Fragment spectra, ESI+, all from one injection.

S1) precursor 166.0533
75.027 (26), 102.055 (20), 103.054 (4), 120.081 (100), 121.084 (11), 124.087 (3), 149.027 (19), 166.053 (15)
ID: Ion formula probably C5H12NO3S+. Some main peaks are unassigned, so the spectrum may be mixed. Retention time: 5.6 min.

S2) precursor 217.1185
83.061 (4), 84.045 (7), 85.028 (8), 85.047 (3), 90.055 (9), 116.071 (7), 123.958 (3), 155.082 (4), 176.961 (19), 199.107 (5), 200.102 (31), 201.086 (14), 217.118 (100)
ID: Ion formula probably C9H17N2O4+. Confidence 0.73. Retention time: 5.6 min.
Assigned peaks: 83.061: C4H7N2+ (C5H10O4 lost); 84.045: C4H6NO+ (C5H11NO3 lost); 85.028: C4H5O2+ (C5H12N2O2 lost); 90.055: C3H8NO2+ (C6H9NO2 lost); 116.071: C5H10NO2+ (C4H7NO2 lost); 155.082: C7H11N2O2+ (C2H6O2 lost); 199.107: C9H15N2O3+ (H2O lost); 201.086: C8H13N2O4+ (CH4 lost); 217.118: C9H17N2O4+ (precursor)

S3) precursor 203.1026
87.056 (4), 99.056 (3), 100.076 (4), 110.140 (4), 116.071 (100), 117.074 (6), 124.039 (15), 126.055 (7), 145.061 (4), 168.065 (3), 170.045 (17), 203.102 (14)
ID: Ion C8H15N2O4+, likely [M+H]+ of C8H14N2O4; structure open. Class: Carboxylic acids and derivatives. Confidence 0.71. Retention time: 5.6 min.
Assigned peaks: 100.076: C5H10NO+ (C3H5NO3 lost); 116.071: C5H10NO2+ (C3H5NO2 lost); 124.039: C6H6NO2+ (C2H9NO2 lost); 126.055: C6H8NO2+ (C2H7NO2 lost); 145.061: C5H9N2O3+ (C3H6O lost); 203.102: C8H15N2O4+ (precursor)
Chance of each structure for C8H14N2O4 [M+H]+: Ser-Pro, NC(CO)C(=O)N1CCCC1C(=O)O: 0.26; 2-[[(2S)-2-amino-4-oxopentanoyl]amino]propanoic acid, CC(=O)CC(N)C(=O)NC(C)C(=O)O: 0.14; something else: 0.60

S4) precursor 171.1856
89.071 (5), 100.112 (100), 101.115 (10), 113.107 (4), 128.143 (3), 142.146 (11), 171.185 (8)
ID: Ion C10H23N2+, likely [M+H]+ of C10H22N2; structure open. Confidence 0.88. Retention time: 5.6 min.
Assigned peaks: 100.112: C6H14N+ (C4H9N lost); 171.185: C10H23N2+ (precursor)

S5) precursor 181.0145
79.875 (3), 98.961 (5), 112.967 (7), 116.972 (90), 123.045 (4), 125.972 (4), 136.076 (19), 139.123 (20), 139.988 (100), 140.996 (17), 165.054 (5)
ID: Likely inorganic or metal-containing ion. Confidence 0.80. Retention time: 5.3 min.

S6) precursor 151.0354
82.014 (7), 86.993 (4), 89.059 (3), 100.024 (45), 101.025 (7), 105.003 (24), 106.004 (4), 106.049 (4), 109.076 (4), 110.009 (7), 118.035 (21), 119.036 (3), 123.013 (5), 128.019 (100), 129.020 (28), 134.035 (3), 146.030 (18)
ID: Probably not a sample metabolite as such: magnesium adduct ion, MgC5H7N2O2+. Confidence 0.79. Retention time: 5.6 min.

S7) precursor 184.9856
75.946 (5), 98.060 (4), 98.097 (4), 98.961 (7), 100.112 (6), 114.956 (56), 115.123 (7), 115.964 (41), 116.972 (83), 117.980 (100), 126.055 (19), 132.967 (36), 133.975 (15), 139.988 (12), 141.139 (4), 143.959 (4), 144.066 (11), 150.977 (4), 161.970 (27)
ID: Likely inorganic or metal-containing ion. Confidence 0.80. Retention time: 5.5 min.

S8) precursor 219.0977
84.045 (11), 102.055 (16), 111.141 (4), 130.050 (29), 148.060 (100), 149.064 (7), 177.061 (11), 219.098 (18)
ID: Likely Alanine glutamate, CC(N)C(=O)NC(CCC(=O)O)C(=O)O or a close isomer (C8H14N2O5, [M+H]+). Class: Carboxylic acids and derivatives. Confidence 0.81. Retention time: 5.5 min.
Assigned peaks: 84.045: C4H6NO+ (C4H9NO4 lost); 102.055: C4H8NO2+ (C4H7NO3 lost); 130.050: C5H8NO3+ (C3H7NO2 lost); 148.060: C5H10NO4+ (C3H5NO lost); 219.098: C8H15N2O5+ (precursor)
Chance of each structure for C8H14N2O5 [M+H]+: Alanine glutamate, CC(N)C(=O)NC(CCC(=O)O)C(=O)O: 0.81; something else: 0.19

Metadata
Source: Homo sapiens
Acquired on: Q Exactive
Study design: Sputum methanol extracts from cystic fibrosis patients treated with tobramycin were analysed by HILIC LC-MS/MS to detect tobramycin and its metabolites. Some patients had Aspergillus reads in oxygen experiments and others did not. Each patient has five replicate injections.
Run details: material: sputum; method: HILIC positive DDA Q Exactive; extract: methanol, then water/methanol 4:1; clinical group: cystic fibrosis; treatment: tobramycin
Study: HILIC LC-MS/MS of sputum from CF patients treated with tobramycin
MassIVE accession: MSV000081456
